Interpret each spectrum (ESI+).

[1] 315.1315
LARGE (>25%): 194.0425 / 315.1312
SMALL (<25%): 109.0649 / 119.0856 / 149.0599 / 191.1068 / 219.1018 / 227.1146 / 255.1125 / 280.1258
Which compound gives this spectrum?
Best ion formula, uncertain: C15H20N2NaO4+. Another ion of the same compound would help confirm this. Observed at 289 s.
Assigned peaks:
- 109.0649 C7H9O+
- 119.0856 C9H11+
- 149.0599 C9H9O2+
- 191.1068 C12H15O2+
- 194.0425 C7H9NNaO4+
- 219.1018 C13H15O3+
- 227.1146 C12H16N2NaO+
- 255.1125 C15H15N2O2+
- 315.1312 precursor

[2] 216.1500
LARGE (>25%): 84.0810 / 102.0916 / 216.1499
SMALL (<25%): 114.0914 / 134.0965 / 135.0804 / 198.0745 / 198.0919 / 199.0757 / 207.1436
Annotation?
By mass alone: 134.0965 C9H12N+, 84.0810 C5H10N+. Observed at 289 s.

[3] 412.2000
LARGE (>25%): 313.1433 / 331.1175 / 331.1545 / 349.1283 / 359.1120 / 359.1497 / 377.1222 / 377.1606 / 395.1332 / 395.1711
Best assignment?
No annotation. Observed at 289 s.

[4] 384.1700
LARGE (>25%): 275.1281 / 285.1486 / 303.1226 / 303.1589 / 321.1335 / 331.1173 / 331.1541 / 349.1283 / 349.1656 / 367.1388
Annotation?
Likely metal adduct ion. Observed at 292 s.

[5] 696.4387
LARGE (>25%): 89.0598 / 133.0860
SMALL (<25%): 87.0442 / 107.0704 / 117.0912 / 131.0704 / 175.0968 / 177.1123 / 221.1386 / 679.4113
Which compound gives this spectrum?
Likely HO-PEG15-OH, OCCOCCOCCOCCOCCOCCOCCOCCOCCOCCOCCOCCOCCOCCOCCO (C30H62O16, [M+NH4]+). Class: Organooxygen compounds. Observed at 292 s.
Structure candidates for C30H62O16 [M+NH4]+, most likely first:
- HO-PEG15-OH, OCCOCCOCCOCCOCCOCCOCCOCCOCCOCCOCCOCCOCCOCCOCCO: 0.89
- other: 0.11
Assigned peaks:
- 87.0442 C4H7O2+
- 89.0598 C4H9O2+ (*CCOCCO)
- 131.0704 C6H11O3+
- 133.0860 C6H13O3+ (*CCOCCOCCO)
- 177.1123 C8H17O4+ (*CCOCCOCCOCCO)

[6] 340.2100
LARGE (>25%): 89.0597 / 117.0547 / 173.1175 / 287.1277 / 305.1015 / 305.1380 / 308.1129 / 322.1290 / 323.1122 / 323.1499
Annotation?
By mass alone: 173.1175 C9H17O3+, 117.0547 C5H9O3+, 89.0597 C4H9O2+. Observed at 293 s.

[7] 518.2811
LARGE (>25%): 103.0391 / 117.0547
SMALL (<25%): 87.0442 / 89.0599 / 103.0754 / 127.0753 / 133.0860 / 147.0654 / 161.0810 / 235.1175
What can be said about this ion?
Tentatively COC(=O)COCCOCCOCCOCCOCCOCCOCCOCCOCC(=O)O (C21H40O13, [M+NH4]+). Class: Carboxylic acids and derivatives. Observed at 293 s.
Structure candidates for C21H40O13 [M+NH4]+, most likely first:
- COC(=O)COCCOCCOCCOCCOCCOCCOCCOCCOCC(=O)O: 0.67
- other: 0.33
Assigned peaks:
- 87.0442 C4H7O2+
- 89.0599 C4H9O2+
- 103.0391 C4H7O3+
- 103.0754 C5H11O2+
- 117.0547 C5H9O3+
- 133.0860 C6H13O3+
- 147.0654 C6H11O4+
- 161.0810 C7H13O4+

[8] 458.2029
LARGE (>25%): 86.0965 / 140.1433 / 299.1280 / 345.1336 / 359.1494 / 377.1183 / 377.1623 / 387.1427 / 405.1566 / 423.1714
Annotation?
The ion is C21H32NO10+. Observed at 294 s.
Assigned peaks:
- 299.1280 C18H19O4+
- 345.1336 C19H21O6+
- 359.1494 C20H23O6+
- 387.1427 C21H23O7+

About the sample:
Source given for the study: environmental samples
Instrument: Q Exactive
Extract: solid-phase extraction (PPL)
Setting: coral reef, Moorea
Material: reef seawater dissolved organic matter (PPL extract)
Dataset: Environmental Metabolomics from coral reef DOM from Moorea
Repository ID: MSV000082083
